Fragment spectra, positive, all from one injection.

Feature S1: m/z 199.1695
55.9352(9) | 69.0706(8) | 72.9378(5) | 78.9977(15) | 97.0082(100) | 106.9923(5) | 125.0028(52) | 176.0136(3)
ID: Ion formula C12H23O2+; adduct and structure open. This ion alone may not settle the call. Some main peaks are unassigned, so the spectrum may be mixed. Eluted at 688 s.

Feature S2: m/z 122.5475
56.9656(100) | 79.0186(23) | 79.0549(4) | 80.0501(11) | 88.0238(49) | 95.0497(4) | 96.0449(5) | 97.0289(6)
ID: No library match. Formula: undetermined. Eluted at 689 s.

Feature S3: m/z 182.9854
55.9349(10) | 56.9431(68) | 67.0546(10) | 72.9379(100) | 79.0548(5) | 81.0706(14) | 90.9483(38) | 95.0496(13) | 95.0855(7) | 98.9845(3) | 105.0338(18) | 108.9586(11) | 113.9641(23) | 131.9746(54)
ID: Reads as inorganic or metal-containing ion. Eluted at 689 s.

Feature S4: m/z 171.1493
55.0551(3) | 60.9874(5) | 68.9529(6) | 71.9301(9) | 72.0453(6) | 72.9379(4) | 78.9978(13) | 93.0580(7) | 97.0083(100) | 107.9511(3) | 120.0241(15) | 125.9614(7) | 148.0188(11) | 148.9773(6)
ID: Ion formula probably C9H19N2O+. This spectrum alone may not be enough to confirm it. Some main peaks are unassigned, so the spectrum may be mixed. Eluted at 690 s.

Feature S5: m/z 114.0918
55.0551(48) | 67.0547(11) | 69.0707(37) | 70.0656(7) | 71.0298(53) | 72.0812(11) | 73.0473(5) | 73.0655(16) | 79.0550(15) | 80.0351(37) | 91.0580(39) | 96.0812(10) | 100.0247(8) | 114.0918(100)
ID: Ion formula C6H12NO+; adduct and structure open. Eluted at 691 s.
Fragment ions: 55.0551 C4H7+ (C2H5NO lost); 67.0547 C5H7+ (CH5NO lost); 69.0707 C5H9+ (CH3NO lost); 70.0656 C4H8N+ (C2H4O lost); 72.0812 C4H10N+ (C2H2O lost); 73.0655 C4H9O+ (C2H3N lost); 79.0550 C6H7+ (H2O + NH3 lost); 96.0812 C6H10N+ (H2O lost); 114.0918 C6H12NO+ (precursor)

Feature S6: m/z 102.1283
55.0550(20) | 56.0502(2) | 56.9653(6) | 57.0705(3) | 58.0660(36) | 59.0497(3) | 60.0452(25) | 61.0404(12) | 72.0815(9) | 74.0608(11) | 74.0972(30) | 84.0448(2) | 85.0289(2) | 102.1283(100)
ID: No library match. Formula: undetermined. Precursor loses C2H4 to 74.0972. Eluted at 691 s.

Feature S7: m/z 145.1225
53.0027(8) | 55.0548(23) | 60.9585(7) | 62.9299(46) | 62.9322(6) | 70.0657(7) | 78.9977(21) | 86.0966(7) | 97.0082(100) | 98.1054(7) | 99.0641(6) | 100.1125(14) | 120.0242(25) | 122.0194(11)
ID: Ion C8H17O2+, likely [M+H]+ of C8H16O2; structure open. Some main peaks are unassigned, so the spectrum may be mixed. Eluted at 691 s.

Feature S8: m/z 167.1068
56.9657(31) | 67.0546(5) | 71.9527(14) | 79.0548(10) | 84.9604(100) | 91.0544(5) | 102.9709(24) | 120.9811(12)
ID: Ion formula probably C10H15O2+. This ion alone may not settle the call. Some main peaks are unassigned, so the spectrum may be mixed. Eluted at 691 s.

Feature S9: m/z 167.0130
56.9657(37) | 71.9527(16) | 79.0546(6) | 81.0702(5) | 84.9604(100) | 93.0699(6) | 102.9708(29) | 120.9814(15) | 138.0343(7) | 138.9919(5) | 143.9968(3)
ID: Reads as calcium adduct ion (CaC5H7N2O2+). Eluted at 692 s.

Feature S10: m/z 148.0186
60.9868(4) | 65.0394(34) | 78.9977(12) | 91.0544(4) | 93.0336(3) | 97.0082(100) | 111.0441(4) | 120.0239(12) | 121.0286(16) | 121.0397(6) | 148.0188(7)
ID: Ion formula probably C11H2N+. May be an in-source fragment. Eluted at 694 s.

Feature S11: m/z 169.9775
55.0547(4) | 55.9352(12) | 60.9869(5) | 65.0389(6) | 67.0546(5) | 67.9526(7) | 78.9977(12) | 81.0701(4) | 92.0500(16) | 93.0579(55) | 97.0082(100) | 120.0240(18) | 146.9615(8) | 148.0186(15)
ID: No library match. Formula: undetermined. Eluted at 695 s.

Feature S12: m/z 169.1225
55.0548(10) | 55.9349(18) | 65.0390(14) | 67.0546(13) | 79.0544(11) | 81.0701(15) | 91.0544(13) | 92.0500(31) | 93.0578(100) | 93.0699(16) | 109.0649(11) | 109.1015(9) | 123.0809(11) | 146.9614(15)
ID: Ion C10H17O2+, likely [M+H]+ of C10H16O2; structure open. Some main peaks are unassigned, so the spectrum may be mixed. Eluted at 697 s.

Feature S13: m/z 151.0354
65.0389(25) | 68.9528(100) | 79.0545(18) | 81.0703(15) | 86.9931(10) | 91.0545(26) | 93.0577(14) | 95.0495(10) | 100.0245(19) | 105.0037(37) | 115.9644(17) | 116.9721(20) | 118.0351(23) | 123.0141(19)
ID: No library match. Formula: undetermined. Fragments with one fitting formula: 95.0495 C6H7O+, 79.0545 C6H7+, 65.0389 C5H5+. Eluted at 699 s.

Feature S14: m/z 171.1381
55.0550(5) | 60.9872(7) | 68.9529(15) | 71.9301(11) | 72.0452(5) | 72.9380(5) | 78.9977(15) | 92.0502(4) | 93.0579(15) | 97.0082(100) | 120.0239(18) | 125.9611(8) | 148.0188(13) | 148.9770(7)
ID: Ion C10H19O2+, likely [M+H]+ of C10H18O2; structure open. Some main peaks are unassigned, so the spectrum may be mixed. Eluted at 701 s.

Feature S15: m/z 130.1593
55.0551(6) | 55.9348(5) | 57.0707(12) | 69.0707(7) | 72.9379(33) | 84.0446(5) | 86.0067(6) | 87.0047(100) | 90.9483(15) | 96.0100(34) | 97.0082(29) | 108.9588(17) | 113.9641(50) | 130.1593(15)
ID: Ion formula probably C8H20N+. This spectrum alone may not be enough to confirm it. Some main peaks are unassigned, so the spectrum may be mixed. Eluted at 702 s.

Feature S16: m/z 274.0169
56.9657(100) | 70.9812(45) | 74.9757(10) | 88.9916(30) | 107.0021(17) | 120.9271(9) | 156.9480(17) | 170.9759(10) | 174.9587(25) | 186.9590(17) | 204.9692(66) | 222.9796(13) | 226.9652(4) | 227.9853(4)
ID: Reads as inorganic or metal-containing ion. Eluted at 702 s.

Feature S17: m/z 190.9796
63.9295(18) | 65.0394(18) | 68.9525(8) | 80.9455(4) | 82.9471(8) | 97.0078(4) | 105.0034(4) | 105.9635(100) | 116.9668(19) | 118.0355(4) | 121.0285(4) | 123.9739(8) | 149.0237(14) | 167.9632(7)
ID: Reads as calcium adduct ion (CaC3H7N2O3S+). Eluted at 702 s.

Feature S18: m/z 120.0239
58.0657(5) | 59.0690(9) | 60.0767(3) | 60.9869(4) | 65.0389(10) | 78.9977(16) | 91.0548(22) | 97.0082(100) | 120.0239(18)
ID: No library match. Formula: undetermined. Eluted at 705 s.

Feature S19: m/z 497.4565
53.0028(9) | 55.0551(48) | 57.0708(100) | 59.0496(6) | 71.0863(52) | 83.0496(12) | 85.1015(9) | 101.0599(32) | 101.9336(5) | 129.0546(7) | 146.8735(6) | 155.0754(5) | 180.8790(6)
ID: Ion formula probably C31H61O4+. Class: Fatty Acyls. Eluted at 705 s.
Fragment ions: 53.0028 C3HO+; 55.0551 C4H7+; 57.0708 C4H9+; 59.0496 C3H7O+; 71.0863 C5H11+; 83.0496 C5H7O+; 85.1015 C6H13+; 101.0599 C5H9O2+; 129.0546 C6H9O3+

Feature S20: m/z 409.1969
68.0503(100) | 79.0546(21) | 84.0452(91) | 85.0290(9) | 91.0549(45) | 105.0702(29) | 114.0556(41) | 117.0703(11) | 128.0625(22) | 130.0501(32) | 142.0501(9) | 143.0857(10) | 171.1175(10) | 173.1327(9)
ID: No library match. Formula: undetermined. Fragments with one fitting formula: 173.1327 C13H17+, 171.1175 C13H15+, 143.0857 C11H11+, 142.0501 C6H8NO3+, 130.0501 C5H8NO3+, 117.0703 C9H9+, 114.0556 C5H8NO2+, 105.0702 C8H9+, 91.0549 C7H7+, 85.0290 C4H5O2+, 79.0546 C6H7+. Often a marker: 91.0549 (benzyl or tropylium); isomers are possible. Eluted at 706 s.

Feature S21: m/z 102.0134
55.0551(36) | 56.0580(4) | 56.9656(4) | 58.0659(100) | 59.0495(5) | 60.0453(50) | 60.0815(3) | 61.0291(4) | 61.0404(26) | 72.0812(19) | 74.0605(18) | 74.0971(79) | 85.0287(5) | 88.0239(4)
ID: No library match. Formula: undetermined. Eluted at 709 s.

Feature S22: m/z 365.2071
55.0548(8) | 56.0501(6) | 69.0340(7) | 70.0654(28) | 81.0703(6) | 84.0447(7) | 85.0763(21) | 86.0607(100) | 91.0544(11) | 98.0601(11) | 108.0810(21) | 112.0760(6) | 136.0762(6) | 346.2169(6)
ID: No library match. Ranked ion formulas (unconfirmed): C19H29N2O5+ (score 0.60, explains 86%). Top candidate: [M+H]+ of C19H28N2O5. Under C19H29N2O5+: peaks explained: 136.0762 C8H10NO+, 112.0760 C6H10NO+, 108.0810 C7H10N+, 98.0601 C5H8NO+, 91.0544 C7H7+, 86.0607 C4H8NO+, 85.0763 C4H9N2+, 84.0447 C4H6NO+, 81.0703 C6H9+, 70.0654 C4H8N+, 69.0340 C4H5O+, 56.0501 C3H6N+, 55.0548 C4H7+. Eluted at 711 s.

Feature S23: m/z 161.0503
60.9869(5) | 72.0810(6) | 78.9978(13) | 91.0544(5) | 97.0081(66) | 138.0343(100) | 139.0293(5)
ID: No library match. Formula: undetermined. Eluted at 711 s.

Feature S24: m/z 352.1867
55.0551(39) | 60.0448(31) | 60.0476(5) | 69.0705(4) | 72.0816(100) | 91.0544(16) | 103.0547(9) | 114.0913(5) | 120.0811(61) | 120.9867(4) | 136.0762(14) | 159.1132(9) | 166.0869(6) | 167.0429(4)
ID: Tentatively Val-Ser-Phe, CC(C)C(N)C(=O)NC(CO)C(=O)NC(Cc1ccccc1)C(=O)O or a related isomer (C17H25N3O5, [M+H]+). Class: Polypeptides. Eluted at 716 s.
Fragment ions: 55.0551 C4H7+; 60.0448 C2H6NO+; 69.0705 C5H9+; 72.0816 C4H10N+; 91.0544 C7H7+; 103.0547 C8H7+; 114.0913 C6H12NO+; 120.0811 C8H10N+; 136.0762 C8H10NO+; 159.1132 C7H15N2O2+; 166.0869 C9H12NO2+
Candidates for C17H25N3O5 [M+H]+, with the chance of each: 0.61 Val-Ser-Phe, CC(C)C(N)C(=O)NC(CO)C(=O)NC(Cc1ccccc1)C(=O)O; 0.39 other

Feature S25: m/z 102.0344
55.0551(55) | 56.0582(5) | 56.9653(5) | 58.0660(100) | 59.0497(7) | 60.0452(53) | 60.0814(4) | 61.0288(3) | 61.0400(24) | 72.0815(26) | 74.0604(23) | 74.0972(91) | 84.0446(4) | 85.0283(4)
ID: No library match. Formula: undetermined. Eluted at 717 s.

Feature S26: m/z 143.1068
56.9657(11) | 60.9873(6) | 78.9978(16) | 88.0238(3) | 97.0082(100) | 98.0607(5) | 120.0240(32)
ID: Ion formula probably C8H15O2+. This spectrum alone may not be enough to confirm it. Some main peaks are unassigned, so the spectrum may be mixed. Eluted at 718 s.

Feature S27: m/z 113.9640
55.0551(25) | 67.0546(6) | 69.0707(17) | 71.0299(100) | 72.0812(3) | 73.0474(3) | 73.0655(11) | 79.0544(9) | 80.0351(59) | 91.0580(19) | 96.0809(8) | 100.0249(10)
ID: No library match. Formula: undetermined. Eluted at 718 s.

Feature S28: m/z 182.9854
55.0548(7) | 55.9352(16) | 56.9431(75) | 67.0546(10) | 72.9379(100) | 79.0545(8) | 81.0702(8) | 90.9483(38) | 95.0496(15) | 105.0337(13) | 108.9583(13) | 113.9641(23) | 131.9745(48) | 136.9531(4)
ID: Reads as inorganic or metal-containing ion. Eluted at 721 s.

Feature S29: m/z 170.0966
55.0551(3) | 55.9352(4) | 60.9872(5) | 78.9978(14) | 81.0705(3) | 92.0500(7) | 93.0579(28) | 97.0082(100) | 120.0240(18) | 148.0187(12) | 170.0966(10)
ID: Ion formula C12H12N+; adduct and structure open. Eluted at 723 s.

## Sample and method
Mass spectrometer: Thermo-Fisher Q-Orbitrap MS/MS
Study design: Non-targeted UHPLC-Q-Exactive screening of pyrrolizidine alkaloids in Chinese medicinal plants. Runs are plant extracts.
Preparation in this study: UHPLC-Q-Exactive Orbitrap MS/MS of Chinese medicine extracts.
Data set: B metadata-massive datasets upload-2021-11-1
